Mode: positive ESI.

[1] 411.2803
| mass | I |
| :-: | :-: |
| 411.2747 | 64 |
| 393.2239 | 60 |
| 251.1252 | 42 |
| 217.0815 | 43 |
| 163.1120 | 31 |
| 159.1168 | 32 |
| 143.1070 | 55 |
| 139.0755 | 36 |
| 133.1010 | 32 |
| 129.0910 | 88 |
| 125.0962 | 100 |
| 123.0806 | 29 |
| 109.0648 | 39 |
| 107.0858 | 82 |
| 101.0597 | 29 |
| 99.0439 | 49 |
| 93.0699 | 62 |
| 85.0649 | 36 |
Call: By mass alone: 163.1120 C11H15O+, 159.1168 C12H15+, 143.1070 C8H15O2+, 133.1010 C10H13+, 129.0910 C7H13O2+, 125.0962 C8H13O+, 123.0806 C8H11O+, 109.0648 C7H9O+, 107.0858 C8H11+, 101.0597 C5H9O2+, 99.0439 C5H7O2+, 93.0699 C7H9+, 85.0649 C5H9O+. No confident formula. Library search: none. It comes off at 3.8 min.

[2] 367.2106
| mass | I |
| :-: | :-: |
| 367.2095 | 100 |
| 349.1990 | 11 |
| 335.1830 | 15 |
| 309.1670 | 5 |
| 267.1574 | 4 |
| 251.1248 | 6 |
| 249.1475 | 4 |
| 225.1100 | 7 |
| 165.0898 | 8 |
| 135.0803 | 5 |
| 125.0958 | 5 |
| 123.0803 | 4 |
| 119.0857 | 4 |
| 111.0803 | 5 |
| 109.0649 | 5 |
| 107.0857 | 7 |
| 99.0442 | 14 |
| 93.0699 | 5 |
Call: Ion formula probably C20H31O6+. A better scan would help confirm this. Estimated probability 0.87. It comes off at 3.6 min.
Annotated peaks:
93.0699 = C7H9+
99.0442 = C5H7O2+
107.0857 = C8H11+
109.0649 = C7H9O+
111.0803 = C7H11O+
119.0857 = C9H11+
123.0803 = C8H11O+
125.0958 = C8H13O+
135.0803 = C9H11O+
249.1475 = C15H21O3+
367.2095 = precursor

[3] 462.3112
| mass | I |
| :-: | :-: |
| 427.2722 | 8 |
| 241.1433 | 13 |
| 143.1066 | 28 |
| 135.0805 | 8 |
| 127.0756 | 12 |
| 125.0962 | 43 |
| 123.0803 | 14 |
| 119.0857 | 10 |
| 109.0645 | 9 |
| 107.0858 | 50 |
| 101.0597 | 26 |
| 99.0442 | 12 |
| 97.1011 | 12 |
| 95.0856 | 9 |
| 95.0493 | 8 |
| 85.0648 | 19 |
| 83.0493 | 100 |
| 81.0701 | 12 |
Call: Formula candidates: C29H40N3O2+, score 0.67. If right, neutral C29H39N3O2, [M+H]+. Assuming C29H40N3O2+: assigned ions: 427.2722 C29H35N2O+, 143.1066 C8H15O2+, 135.0805 C9H11O+, 127.0756 C7H11O2+, 125.0962 C8H13O+, 123.0803 C8H11O+, 119.0857 C9H11+, 109.0645 C7H9O+, 107.0858 C8H11+, 101.0597 C5H9O2+, 99.0442 C5H7O2+, 97.1011 C7H13+, 95.0856 C7H11+, 95.0493 C6H7O+, 85.0648 C5H9O+, 83.0493 C5H7O+, 81.0701 C6H9+. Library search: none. It comes off at 4.4 min.

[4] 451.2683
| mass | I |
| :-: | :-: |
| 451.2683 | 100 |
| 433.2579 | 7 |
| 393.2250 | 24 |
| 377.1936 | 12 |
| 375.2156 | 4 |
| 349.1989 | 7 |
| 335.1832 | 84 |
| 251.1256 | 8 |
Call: Formula candidates: C23H40NaO7+, score 0.21; C24H36N4NaO3+, score 0.11. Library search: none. It comes off at 4.0 min.

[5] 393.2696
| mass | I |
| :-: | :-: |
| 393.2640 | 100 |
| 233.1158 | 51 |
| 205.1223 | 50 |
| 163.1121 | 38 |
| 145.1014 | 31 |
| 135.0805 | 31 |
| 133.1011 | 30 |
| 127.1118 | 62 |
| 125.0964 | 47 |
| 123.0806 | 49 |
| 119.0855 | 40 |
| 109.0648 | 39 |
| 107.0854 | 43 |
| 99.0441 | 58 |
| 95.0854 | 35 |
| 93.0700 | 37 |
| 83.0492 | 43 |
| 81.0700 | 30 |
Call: By mass alone: 163.1121 C11H15O+, 145.1014 C11H13+, 135.0805 C9H11O+, 133.1011 C10H13+, 127.1118 C8H15O+, 125.0964 C8H13O+, 123.0806 C8H11O+, 119.0855 C9H11+, 109.0648 C7H9O+, 107.0854 C8H11+, 99.0441 C5H7O2+, 95.0854 C7H11+, 93.0700 C7H9+, 83.0492 C5H7O+, 81.0700 C6H9+. No confident formula. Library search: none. It comes off at 4.4 min.

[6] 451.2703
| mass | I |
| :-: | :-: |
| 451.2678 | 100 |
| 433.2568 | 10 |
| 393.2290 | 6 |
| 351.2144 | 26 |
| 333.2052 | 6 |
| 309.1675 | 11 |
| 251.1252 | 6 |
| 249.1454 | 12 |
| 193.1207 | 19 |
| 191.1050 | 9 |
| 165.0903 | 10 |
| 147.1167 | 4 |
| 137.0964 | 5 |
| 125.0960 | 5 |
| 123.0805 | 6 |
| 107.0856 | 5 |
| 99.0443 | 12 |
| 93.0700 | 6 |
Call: By mass alone: 147.1167 C11H15+, 137.0964 C9H13O+, 125.0960 C8H13O+, 123.0805 C8H11O+, 107.0856 C8H11+, 99.0443 C5H7O2+, 93.0700 C7H9+. No confident formula. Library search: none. It comes off at 4.4 min.

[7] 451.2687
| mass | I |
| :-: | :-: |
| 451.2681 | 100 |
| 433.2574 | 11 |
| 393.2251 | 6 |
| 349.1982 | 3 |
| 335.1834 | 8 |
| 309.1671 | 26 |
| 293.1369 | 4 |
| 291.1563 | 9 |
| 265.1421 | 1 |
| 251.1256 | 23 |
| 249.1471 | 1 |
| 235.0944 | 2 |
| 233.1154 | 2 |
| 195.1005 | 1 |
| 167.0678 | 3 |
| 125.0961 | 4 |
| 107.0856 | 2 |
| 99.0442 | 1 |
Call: Losses from the precursor: H2O to 433.2574. By mass alone: 125.0961 C8H13O+, 107.0856 C8H11+, 99.0442 C5H7O2+. Formula candidates: C23H40NaO7+, score 0.25. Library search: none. It comes off at 4.1 min.

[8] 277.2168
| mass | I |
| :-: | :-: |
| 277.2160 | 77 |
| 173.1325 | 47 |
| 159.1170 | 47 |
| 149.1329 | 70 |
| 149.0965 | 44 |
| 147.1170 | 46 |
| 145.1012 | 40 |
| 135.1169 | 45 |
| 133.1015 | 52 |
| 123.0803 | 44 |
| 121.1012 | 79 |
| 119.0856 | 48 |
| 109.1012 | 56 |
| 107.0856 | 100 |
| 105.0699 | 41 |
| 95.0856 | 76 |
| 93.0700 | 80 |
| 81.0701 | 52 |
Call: Ion formula C18H29O2+; adduct and structure open. A better scan would help confirm this. Estimated probability 0.91. It comes off at 3.9 min.
Annotated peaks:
81.0701 = C6H9+
93.0700 = C7H9+
95.0856 = C7H11+
105.0699 = C8H9+
107.0856 = C8H11+
109.1012 = C8H13+
119.0856 = C9H11+
121.1012 = C9H13+
123.0803 = C8H11O+
133.1015 = C10H13+
135.1169 = C10H15+
145.1012 = C11H13+
147.1170 = C11H15+
149.0965 = C10H13O+
149.1329 = C11H17+
159.1170 = C12H15+
173.1325 = C13H17+
277.2160 = precursor

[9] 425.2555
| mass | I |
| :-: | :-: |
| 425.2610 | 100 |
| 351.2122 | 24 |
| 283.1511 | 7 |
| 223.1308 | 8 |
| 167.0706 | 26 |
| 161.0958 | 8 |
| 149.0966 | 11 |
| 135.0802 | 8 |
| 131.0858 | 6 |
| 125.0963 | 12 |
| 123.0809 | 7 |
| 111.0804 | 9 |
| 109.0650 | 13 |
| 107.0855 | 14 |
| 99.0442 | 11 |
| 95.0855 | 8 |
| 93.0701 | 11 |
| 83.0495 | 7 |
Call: By mass alone: 149.0966 C10H13O+, 131.0858 C10H11+, 125.0963 C8H13O+, 123.0809 C8H11O+, 111.0804 C7H11O+, 109.0650 C7H9O+, 107.0855 C8H11+, 99.0442 C5H7O2+, 95.0855 C7H11+, 93.0701 C7H9+, 83.0495 C5H7O+. No confident formula. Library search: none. It comes off at 3.8 min.

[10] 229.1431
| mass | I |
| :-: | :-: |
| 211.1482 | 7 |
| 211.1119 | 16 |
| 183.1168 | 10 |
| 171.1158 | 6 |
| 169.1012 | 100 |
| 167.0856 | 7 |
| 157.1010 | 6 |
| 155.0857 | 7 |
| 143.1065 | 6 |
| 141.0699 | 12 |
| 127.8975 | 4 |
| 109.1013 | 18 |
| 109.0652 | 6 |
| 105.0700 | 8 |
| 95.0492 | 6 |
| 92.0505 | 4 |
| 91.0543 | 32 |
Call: Ion formula C12H21O4+; adduct and structure open. A better scan would help confirm this. Some main peaks are unassigned, so the spectrum may be mixed. It comes off at 3.8 min.

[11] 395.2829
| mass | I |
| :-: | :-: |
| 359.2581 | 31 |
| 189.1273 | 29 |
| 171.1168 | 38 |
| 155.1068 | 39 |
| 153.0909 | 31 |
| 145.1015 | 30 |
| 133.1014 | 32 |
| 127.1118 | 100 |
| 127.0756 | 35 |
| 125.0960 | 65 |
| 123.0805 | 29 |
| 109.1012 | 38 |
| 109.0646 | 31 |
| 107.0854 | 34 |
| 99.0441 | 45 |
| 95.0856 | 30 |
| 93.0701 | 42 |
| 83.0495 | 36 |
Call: By mass alone: 171.1168 C13H15+, 155.1068 C9H15O2+, 145.1015 C11H13+, 133.1014 C10H13+, 127.1118 C8H15O+, 127.0756 C7H11O2+, 125.0960 C8H13O+, 123.0805 C8H11O+, 109.1012 C8H13+, 107.0854 C8H11+, 99.0441 C5H7O2+, 95.0856 C7H11+, 93.0701 C7H9+, 83.0495 C5H7O+. Formula candidates: C20H43O5S+, score 0.19. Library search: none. It comes off at 4.2 min.

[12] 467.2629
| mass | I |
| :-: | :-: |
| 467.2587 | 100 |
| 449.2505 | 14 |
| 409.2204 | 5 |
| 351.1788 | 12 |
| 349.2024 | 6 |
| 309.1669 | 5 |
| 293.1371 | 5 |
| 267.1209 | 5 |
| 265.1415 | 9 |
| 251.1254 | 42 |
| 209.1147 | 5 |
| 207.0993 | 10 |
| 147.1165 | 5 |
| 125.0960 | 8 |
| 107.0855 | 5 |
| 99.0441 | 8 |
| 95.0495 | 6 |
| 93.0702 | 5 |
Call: Ion formula probably C23H40NaO8+. A better scan would help confirm this. Estimated probability 0.64. It comes off at 3.9 min.
Annotated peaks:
93.0702 = C7H9+
95.0495 = C6H7O+
99.0441 = C5H7O2+
107.0855 = C8H11+
125.0960 = C8H13O+
147.1165 = C11H15+
207.0993 = C10H16NaO3+
209.1147 = C10H18NaO3+
251.1254 = C12H20NaO4+
265.1415 = C13H22NaO4+
267.1209 = C12H20NaO5+
293.1371 = C14H22NaO5+
309.1669 = C15H26NaO5+
349.2024 = C20H29O5+
351.1788 = C17H28NaO6+
449.2505 = C23H38NaO7+ loss of H2O
467.2587 = precursor

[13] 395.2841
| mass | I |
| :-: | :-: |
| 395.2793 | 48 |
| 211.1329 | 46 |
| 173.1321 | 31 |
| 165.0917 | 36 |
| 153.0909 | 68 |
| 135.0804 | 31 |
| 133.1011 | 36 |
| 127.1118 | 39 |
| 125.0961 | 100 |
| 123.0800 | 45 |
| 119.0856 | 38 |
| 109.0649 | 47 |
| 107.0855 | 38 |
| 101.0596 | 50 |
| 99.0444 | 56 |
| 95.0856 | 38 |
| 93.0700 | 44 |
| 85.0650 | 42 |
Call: By mass alone: 173.1321 C13H17+, 165.0917 C10H13O2+, 135.0804 C9H11O+, 133.1011 C10H13+, 127.1118 C8H15O+, 125.0961 C8H13O+, 119.0856 C9H11+, 109.0649 C7H9O+, 107.0855 C8H11+, 101.0596 C5H9O2+, 99.0444 C5H7O2+, 95.0856 C7H11+, 93.0700 C7H9+, 85.0650 C5H9O+. No confident formula. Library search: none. It comes off at 4.1 min.

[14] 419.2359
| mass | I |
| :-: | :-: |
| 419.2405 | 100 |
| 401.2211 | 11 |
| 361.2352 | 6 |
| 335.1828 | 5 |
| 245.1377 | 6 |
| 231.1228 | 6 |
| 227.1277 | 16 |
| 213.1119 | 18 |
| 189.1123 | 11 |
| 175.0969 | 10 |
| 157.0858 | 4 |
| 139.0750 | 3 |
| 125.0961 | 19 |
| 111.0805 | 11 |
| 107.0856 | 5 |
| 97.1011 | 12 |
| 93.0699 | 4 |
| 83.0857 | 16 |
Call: By mass alone: 157.0858 C8H13O3+, 125.0961 C8H13O+, 111.0805 C7H11O+, 107.0856 C8H11+, 97.1011 C7H13+, 93.0699 C7H9+, 83.0857 C6H11+. No confident formula. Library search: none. It comes off at 4.1 min.

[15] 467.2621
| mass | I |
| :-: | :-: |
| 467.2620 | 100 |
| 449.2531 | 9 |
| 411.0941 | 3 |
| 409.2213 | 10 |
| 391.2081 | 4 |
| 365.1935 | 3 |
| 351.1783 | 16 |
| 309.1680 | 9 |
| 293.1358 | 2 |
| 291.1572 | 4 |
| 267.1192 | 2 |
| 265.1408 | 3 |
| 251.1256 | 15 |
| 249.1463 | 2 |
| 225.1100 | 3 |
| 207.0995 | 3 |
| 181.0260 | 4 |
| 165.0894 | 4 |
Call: Likely formula C23H40O8 ([M+Na]+, ion C23H40NaO8+). A better scan would help confirm this. Estimated probability 0.75. It comes off at 3.6 min.
Annotated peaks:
165.0894 = C8H14NaO2+
207.0995 = C10H16NaO3+
225.1100 = C10H18NaO4+
249.1463 = C13H22NaO3+
251.1256 = C12H20NaO4+
265.1408 = C13H22NaO4+
267.1192 = C12H20NaO5+
291.1572 = C15H24NaO4+
293.1358 = C14H22NaO5+
309.1680 = C15H26NaO5+
351.1783 = C17H28NaO6+
365.1935 = C18H30NaO6+
391.2081 = C20H32NaO6+ loss of C3H8O2
449.2531 = C23H38NaO7+ loss of H2O
467.2620 = precursor

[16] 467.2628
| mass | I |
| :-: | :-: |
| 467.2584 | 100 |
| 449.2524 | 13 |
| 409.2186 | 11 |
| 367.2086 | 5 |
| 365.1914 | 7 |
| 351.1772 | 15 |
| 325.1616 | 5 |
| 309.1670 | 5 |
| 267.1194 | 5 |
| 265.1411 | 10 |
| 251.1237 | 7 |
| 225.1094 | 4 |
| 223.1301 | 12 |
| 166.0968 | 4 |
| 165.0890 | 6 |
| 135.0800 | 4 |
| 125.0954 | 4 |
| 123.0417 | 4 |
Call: Losses from the precursor: H2O to 449.2524. By mass alone: 166.0968 C8H12N3O+. No confident formula. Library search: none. It comes off at 3.7 min.

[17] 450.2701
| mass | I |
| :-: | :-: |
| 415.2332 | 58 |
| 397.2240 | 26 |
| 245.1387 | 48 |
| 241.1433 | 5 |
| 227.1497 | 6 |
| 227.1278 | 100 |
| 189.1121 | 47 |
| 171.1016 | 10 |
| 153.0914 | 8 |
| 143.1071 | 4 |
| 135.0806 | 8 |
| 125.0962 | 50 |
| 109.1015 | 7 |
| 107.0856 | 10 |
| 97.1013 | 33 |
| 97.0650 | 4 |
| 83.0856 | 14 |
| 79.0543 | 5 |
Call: Ion formula probably C21H40NO9+. It comes off at 4.4 min.
Annotated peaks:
79.0543 = C6H7+
83.0856 = C6H11+
97.0650 = C6H9O+
97.1013 = C7H13+
107.0856 = C8H11+
109.1015 = C8H13+
125.0962 = C8H13O+
135.0806 = C9H11O+
143.1071 = C8H15O2+
153.0914 = C9H13O2+
171.1016 = C9H15O3+
189.1121 = C9H17O4+
227.1278 = C12H19O4+
241.1433 = C13H21O4+
245.1387 = C12H21O5+
397.2240 = C21H33O7+ loss of 2 H2O + NH3
415.2332 = C21H35O8+ loss of H2O + NH3

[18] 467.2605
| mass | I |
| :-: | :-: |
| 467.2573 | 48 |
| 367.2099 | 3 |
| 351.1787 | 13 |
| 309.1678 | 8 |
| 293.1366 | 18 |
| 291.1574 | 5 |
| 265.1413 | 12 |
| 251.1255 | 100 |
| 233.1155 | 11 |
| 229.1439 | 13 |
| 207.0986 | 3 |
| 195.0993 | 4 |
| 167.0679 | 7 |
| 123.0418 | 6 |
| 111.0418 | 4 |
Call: Ion formula probably C23H40NaO8+. Estimated probability 0.70. It comes off at 4.0 min.
Annotated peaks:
111.0418 = C4H8NaO2+
123.0418 = C5H8NaO2+
167.0679 = C7H12NaO3+
229.1439 = C12H21O4+
233.1155 = C12H18NaO3+
251.1255 = C12H20NaO4+
265.1413 = C13H22NaO4+
291.1574 = C15H24NaO4+
293.1366 = C14H22NaO5+
309.1678 = C15H26NaO5+
351.1787 = C17H28NaO6+
467.2573 = precursor

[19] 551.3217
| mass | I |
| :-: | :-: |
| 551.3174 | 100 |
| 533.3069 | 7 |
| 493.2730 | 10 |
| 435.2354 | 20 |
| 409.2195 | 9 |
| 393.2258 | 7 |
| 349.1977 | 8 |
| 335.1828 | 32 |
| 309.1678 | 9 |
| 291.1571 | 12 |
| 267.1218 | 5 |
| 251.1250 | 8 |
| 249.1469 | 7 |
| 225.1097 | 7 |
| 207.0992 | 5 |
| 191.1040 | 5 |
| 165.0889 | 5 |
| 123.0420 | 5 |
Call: Ion formula probably C28H48NaO9+. Estimated probability 0.51. It comes off at 4.3 min.
Annotated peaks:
123.0420 = C5H8NaO2+
165.0889 = C8H14NaO2+
191.1040 = C10H16NaO2+
207.0992 = C10H16NaO3+
225.1097 = C10H18NaO4+
249.1469 = C13H22NaO3+
251.1250 = C12H20NaO4+
267.1218 = C14H19O5+
291.1571 = C15H24NaO4+
309.1678 = C15H26NaO5+
335.1828 = C17H28NaO5+
349.1977 = C18H30NaO5+
409.2195 = C20H34NaO7+
435.2354 = C22H36NaO7+
533.3069 = C28H46NaO8+ loss of H2O
551.3174 = precursor

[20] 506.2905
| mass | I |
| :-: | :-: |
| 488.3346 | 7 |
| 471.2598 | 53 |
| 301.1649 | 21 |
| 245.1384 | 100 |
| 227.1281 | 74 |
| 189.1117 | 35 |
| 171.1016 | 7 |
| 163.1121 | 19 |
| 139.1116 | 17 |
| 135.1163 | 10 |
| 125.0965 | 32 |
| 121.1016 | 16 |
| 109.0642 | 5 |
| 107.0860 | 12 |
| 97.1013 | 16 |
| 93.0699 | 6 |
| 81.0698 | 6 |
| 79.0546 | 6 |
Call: By mass alone: 171.1016 C9H15O3+, 163.1121 C11H15O+, 139.1116 C9H15O+, 135.1163 C10H15+, 125.0965 C8H13O+, 121.1016 C9H13+, 107.0860 C8H11+, 97.1013 C7H13+, 93.0699 C7H9+, 81.0698 C6H9+, 79.0546 C6H7+. No confident formula. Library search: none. It comes off at 4.3 min.

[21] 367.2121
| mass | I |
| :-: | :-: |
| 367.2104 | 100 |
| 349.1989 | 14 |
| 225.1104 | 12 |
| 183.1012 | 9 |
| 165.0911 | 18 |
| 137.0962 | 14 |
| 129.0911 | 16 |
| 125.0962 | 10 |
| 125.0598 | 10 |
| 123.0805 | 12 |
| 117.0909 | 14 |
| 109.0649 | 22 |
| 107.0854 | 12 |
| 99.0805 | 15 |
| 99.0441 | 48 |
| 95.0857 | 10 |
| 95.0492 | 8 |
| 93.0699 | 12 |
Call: Ion formula probably C20H31O6+. A better scan would help confirm this. Estimated probability 0.89. It comes off at 3.7 min.
Annotated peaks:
93.0699 = C7H9+
95.0492 = C6H7O+
95.0857 = C7H11+
99.0441 = C5H7O2+
99.0805 = C6H11O+
107.0854 = C8H11+
109.0649 = C7H9O+
117.0909 = C6H13O2+
123.0805 = C8H11O+
125.0598 = C7H9O2+
125.0962 = C8H13O+
129.0911 = C7H13O2+
137.0962 = C9H13O+
165.0911 = C10H13O2+
183.1012 = C10H15O3+
367.2104 = precursor

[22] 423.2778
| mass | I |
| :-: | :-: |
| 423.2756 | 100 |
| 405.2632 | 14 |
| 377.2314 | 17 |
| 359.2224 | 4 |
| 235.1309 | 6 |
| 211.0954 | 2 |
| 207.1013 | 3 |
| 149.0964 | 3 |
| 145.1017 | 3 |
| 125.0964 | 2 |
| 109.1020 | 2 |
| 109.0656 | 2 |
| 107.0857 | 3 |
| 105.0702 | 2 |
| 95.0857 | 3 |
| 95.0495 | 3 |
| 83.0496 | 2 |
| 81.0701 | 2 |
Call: By mass alone: 149.0964 C10H13O+, 145.1017 C11H13+, 125.0964 C8H13O+, 107.0857 C8H11+, 105.0702 C8H9+, 95.0857 C7H11+, 95.0495 C6H7O+, 83.0496 C5H7O+, 81.0701 C6H9+. No confident formula. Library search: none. It comes off at 4.4 min.

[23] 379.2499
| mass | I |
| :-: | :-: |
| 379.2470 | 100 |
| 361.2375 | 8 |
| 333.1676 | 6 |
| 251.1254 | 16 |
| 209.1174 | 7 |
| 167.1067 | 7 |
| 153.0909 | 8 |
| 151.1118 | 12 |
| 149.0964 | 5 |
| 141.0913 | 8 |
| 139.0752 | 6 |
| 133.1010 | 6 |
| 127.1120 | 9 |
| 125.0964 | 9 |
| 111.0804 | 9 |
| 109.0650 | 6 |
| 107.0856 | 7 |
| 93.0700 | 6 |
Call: Likely formula C22H34O5 ([M+H]+, ion C22H35O5+). Estimated probability 0.80. It comes off at 4.3 min.
Annotated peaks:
93.0700 = C7H9+
107.0856 = C8H11+
109.0650 = C7H9O+
111.0804 = C7H11O+
125.0964 = C8H13O+
127.1120 = C8H15O+
133.1010 = C10H13+
139.0752 = C8H11O2+
141.0913 = C8H13O2+
149.0964 = C10H13O+
151.1118 = C10H15O+
153.0909 = C9H13O2+
167.1067 = C10H15O2+
209.1174 = C12H17O3+
361.2375 = C22H33O4+ loss of H2O
379.2470 = precursor

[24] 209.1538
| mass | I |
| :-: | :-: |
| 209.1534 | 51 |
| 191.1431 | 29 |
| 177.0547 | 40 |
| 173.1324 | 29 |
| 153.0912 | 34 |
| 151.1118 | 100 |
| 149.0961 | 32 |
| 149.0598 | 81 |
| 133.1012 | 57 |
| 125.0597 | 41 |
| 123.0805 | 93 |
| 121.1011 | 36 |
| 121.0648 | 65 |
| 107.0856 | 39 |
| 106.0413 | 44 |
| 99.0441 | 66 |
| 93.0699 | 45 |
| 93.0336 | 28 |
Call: Likely formula C13H20O2 ([M+H]+, ion C13H21O2+). Estimated probability 0.85. It comes off at 4.2 min.
Chance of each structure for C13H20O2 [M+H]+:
CC(=O)C=CC12OC1(C)CCCC2(C)C: 17%
hydroxy-beta-ionone, CC(=O)C=CC1=C(C)CC(O)CC1(C)C: 12%
not listed: 71%
Annotated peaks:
93.0336 = C6H5O+
93.0699 = C7H9+
99.0441 = C5H7O2+
106.0413 = C7H6O+•
107.0856 = C8H11+
121.0648 = C8H9O+ loss of C5H12O
121.1011 = C9H13+ loss of C4H8O2
123.0805 = C8H11O+ loss of C5H10O
125.0597 = C7H9O2+ loss of C6H12
133.1012 = C10H13+ loss of C3H8O2
149.0961 = C10H13O+ loss of C3H8O
151.1118 = C10H15O+ loss of C3H6O
153.0912 = C9H13O2+ loss of C4H8
173.1324 = C13H17+ loss of 2 H2O
191.1431 = C13H19O+ loss of H2O
209.1534 = precursor

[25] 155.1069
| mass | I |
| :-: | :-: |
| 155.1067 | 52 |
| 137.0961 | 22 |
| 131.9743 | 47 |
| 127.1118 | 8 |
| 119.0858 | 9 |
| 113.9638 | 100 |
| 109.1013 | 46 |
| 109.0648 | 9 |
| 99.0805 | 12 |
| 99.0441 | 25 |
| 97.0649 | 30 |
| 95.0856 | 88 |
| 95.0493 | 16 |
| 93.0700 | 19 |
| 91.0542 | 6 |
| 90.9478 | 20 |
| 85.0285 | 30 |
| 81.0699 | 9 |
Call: Likely formula C9H14O2 ([M+H]+, ion C9H15O2+). Estimated probability 0.85. It comes off at 3.6 min.
Chance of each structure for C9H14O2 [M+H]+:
4-Oxo-2-nonenal, CCCCCC(=O)C=CC=O: 8%
5-pentyl-3H-furan-2-one, CCCCCC1=CCC(=O)O1: 8%
2-propan-2-ylcyclohexane-1,4-dione, CC(C)C1CC(=O)CCC1=O: 3%
not listed: 81%
Annotated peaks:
81.0699 = C6H9+ loss of C3H6O2
85.0285 = C4H5O2+ loss of C5H10
91.0542 = C7H7+ loss of C2H8O2
93.0700 = C7H9+ loss of C2H6O2
95.0493 = C6H7O+ loss of C3H8O
95.0856 = C7H11+ loss of C2H4O2
97.0649 = C6H9O+ loss of C3H6O
99.0441 = C5H7O2+ loss of C4H8
99.0805 = C6H11O+ loss of C3H4O
109.0648 = C7H9O+ loss of C2H6O
109.1013 = C8H13+ loss of CH2O2
119.0858 = C9H11+ loss of 2 H2O
127.1118 = C8H15O+ loss of CO
137.0961 = C9H13O+ loss of H2O
155.1067 = precursor

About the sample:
Organism listed for the study: Homo sapiens
Acquired on: Q Exactive
Material: surface swab
Setting: house
Extract: ethanol
Title: Homechem LCMS data
Keywords: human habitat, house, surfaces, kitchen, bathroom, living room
